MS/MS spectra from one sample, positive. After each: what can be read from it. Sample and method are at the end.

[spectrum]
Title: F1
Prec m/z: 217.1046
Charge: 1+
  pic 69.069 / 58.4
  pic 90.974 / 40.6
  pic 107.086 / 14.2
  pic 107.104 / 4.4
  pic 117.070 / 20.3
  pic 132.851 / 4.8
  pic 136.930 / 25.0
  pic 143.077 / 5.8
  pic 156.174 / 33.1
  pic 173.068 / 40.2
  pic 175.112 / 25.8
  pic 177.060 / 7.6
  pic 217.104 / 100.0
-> Unknown. Eluted at 1024 s.

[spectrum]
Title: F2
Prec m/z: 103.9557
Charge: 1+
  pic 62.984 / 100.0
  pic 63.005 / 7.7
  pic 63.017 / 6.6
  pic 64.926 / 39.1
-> Reads as inorganic or metal-containing ion. Estimated probability 0.65. Eluted at 1024 s.

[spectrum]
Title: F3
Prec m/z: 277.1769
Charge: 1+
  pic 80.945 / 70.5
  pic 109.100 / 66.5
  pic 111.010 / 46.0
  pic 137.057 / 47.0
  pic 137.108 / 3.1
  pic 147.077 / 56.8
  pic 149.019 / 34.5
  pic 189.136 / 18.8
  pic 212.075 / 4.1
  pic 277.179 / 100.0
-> Fragments: 147.077 C8H12NaO+, 137.057 C6H10NaO2+, 109.100 C8H13+. Best ion formula, uncertain: C15H26NaO3+. Estimated probability 0.63. Eluted at 1021 s.
Structure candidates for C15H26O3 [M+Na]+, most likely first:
- [2-oxo-2-(1,2,2,3-tetramethylcyclopentyl)ethyl] butanoate, CCCC(=O)OCC(=O)C1(C)CCC(C)C1(C)C, p=0.12
- something else, p=0.88

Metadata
Organism or sample type: Homo sapiens
Instrument: 6540 Q-TOF LC/MS
Sample metadata: treatment: IL-12/IL-18 cytokines; time: 16 h; material: MAIT cells (CD161+ TCR Va7.2+), intracellular extract
Title: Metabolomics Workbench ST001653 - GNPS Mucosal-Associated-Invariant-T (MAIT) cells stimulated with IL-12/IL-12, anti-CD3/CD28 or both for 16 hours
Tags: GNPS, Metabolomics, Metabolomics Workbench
